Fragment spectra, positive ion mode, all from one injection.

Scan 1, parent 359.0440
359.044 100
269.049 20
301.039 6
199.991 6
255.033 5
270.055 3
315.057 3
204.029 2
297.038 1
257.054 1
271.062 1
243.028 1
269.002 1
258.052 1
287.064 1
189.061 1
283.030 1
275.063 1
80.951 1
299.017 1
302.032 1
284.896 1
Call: Tentative formulas, best first: C15H11N4O5S+ 0.12. Elutes at 16 s.

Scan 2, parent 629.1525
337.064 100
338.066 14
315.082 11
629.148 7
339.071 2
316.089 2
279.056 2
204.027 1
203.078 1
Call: Tentative formulas, best first: C30H29O15+ 0.27. Elutes at 18 s.

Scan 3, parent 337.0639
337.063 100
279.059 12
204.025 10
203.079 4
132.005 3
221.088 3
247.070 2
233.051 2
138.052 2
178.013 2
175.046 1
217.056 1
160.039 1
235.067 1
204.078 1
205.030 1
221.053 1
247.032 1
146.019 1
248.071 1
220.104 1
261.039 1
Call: Tentative formulas, best first: C12H14N2NaO8+ 0.32. Elutes at 18 s.

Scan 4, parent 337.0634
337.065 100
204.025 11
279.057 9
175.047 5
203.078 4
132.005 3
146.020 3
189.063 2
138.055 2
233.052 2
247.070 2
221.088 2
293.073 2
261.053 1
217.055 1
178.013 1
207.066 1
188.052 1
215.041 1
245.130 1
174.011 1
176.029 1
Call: Precursor loses CO2 to 293.073. Tentative formulas, best first: C12H14N2NaO8+ 0.11. Elutes at 19 s.

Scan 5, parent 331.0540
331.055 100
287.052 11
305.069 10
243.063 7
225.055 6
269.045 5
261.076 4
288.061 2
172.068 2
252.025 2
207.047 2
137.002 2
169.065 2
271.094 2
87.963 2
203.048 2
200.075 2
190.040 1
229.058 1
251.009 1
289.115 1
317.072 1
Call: The ion is C10H16KN2O8+. This ion alone may not settle the call. Elutes at 19 s.

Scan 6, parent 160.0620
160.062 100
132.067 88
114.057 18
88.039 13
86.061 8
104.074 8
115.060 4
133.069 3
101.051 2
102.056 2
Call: Likely formula C6H9NO4 ([M+H]+, ion C6H10NO4+). Estimated probability 0.72. Elutes at 23 s.
Ranked candidates: 2-(2-oxomorpholin-4-yl)acetic acid, O=C(O)CN1CCOC(=O)C1 as [M+H]+ 11%; N-(2-hydroxyethyl)iminodiacetic acid, O=C(O)CN(CCO)CC(=O)O as [M+H-H2O]+ 7%; none of these 82%
Peak formulas, by exact mass: 86.061 C4H8NO+; 88.039 C3H6NO2+; 114.057 C5H8NO2+; 132.067 C5H10NO3+; 160.062 precursor

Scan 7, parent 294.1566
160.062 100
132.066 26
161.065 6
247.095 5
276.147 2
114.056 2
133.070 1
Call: Likely formula C12H23NO7 ([M+H]+, ion C12H24NO7+). Likely class: Carboxylic acids and derivatives. Estimated probability 0.77. Elutes at 26 s.
Peak formulas, by exact mass: 132.066 C5H10NO3+; 160.062 C6H10NO4+

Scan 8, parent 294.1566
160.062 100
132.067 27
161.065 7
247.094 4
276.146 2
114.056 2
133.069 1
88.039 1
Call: Likely formula C12H23NO7 ([M+H]+, ion C12H24NO7+). Likely class: Carboxylic acids and derivatives. Estimated probability 0.77. Elutes at 27 s.
Peak formulas, by exact mass: 132.067 C5H10NO3+; 160.062 C6H10NO4+

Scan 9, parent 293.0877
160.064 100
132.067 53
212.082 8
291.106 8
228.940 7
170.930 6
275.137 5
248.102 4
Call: Tentative formulas, best first: C12H13N4O5+ 0.22. Elutes at 67 s.

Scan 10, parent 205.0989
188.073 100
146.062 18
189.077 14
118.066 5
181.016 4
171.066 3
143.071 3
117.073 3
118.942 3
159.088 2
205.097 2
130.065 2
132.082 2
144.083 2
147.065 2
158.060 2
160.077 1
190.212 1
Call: The ion is C11H13N2O2+. A better scan would help confirm this. Elutes at 75 s.

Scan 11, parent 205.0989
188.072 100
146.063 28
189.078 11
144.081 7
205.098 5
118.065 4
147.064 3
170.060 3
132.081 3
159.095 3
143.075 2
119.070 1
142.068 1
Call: Likely Tryptophan, NC(Cc1c[nH]c2ccccc12)C(=O)O (C11H12N2O2, [M+H]+). Likely class: Indoles and derivatives. Estimated probability 0.84. Elutes at 75 s.
Ranked candidates for C11H12N2O2 [M+H]+: Tryptophan, NC(Cc1c[nH]c2ccccc12)C(=O)O 84%; none of these 16%
Peak formulas, by exact mass: 144.081 C10H10N+; 188.072 C11H10NO2+; 205.098 precursor

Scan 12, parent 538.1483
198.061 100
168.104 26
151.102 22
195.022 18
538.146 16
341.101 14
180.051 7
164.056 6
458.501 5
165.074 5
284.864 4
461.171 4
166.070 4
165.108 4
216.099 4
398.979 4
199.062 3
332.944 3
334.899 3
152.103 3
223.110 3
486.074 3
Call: Tentative composition C23H28N3O10S+. Estimated probability 0.58. Elutes at 132 s.
Peak formulas, by exact mass: 164.056 C5H10NO5+; 180.051 C5H10NO6+; 538.146 precursor

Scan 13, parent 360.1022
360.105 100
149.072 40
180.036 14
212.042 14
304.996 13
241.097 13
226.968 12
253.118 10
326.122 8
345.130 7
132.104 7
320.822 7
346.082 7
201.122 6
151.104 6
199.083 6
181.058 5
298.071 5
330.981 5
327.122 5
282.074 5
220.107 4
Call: [M+H]+ of C17H17N3O4S; best candidate, uncertain: Omeprazole sulfide 5-carboxylic acid, COc1ccc2nc(SCc3ncc(C(=O)O)c(OC)c3C)[nH]c2c1. Likely class: Benzimidazoles. A better scan would help confirm this. Estimated probability 0.61. Elutes at 154 s.
Ranked candidates for C17H17N3O4S [M+H]+: Omeprazole sulfide 5-carboxylic acid, COc1ccc2nc(SCc3ncc(C(=O)O)c(OC)c3C)[nH]c2c1 61%; COC(=O)c1cnc(CSc2nc3ccc(OC)cc3[nH]2)cc1OC (in silico) 5%; none of these 34%
Peak formulas, by exact mass: 149.072 C8H9N2O+; 220.107 C11H14N3O2+; 241.097 C14H13N2O2+; 282.074 C16H12NO4+; 346.082 C16H16N3O4S+; 360.105 precursor

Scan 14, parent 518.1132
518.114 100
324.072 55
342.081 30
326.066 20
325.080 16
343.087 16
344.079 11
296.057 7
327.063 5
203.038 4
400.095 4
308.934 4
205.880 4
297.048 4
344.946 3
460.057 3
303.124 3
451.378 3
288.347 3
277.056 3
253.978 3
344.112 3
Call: Tentatively 1-hydroxymidazolam beta-glucuronide, O=C(O)C1OC(OCc2ncc3n2-c2ccc(Cl)cc2C(c2ccccc2F)=NC3)C(O)C(O)C1O or a related isomer (C24H21ClFN3O7, [M+H]+). Estimated probability 0.63. Elutes at 171 s.
Ranked candidates for C24H21ClFN3O7 [M+H]+: 1-hydroxymidazolam beta-glucuronide, O=C(O)C1OC(OCc2ncc3n2-c2ccc(Cl)cc2C(c2ccccc2F)=NC3)C(O)C(O)C1O 63%; 4-hydroxymidazolam beta-glucuronide, Cc1ncc2n1-c1ccc(Cl)cc1C(c1ccccc1F)=NC2OC1OC(C(=O)O)C(O)C(O)C1O 5%; none of these 32%
Peak formulas, by exact mass: 342.081 C18H14ClFN3O+; 460.057 C22H16ClFNO7+; 518.114 precursor

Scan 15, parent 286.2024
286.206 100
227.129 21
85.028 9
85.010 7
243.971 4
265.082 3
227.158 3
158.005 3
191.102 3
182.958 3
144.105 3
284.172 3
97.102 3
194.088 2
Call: Precursor loses C3H9N to 227.129. Low-mass fragments fit 97.102 C7H13+. Elutes at 172 s.

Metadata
Sample origin: Homo sapiens
Mass spectrometer: maXis
Preparation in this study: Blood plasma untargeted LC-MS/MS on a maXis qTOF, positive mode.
This injection: method: LC-MS/MS positive mode maXis; clinical group: after antibiotics; time: 240 min after dosing; material: blood plasma; treatment: probe drugs (omeprazole, dextromethorphan, caffeine, midazolam)
Title: INN - Drug Metabolism Blood
Repository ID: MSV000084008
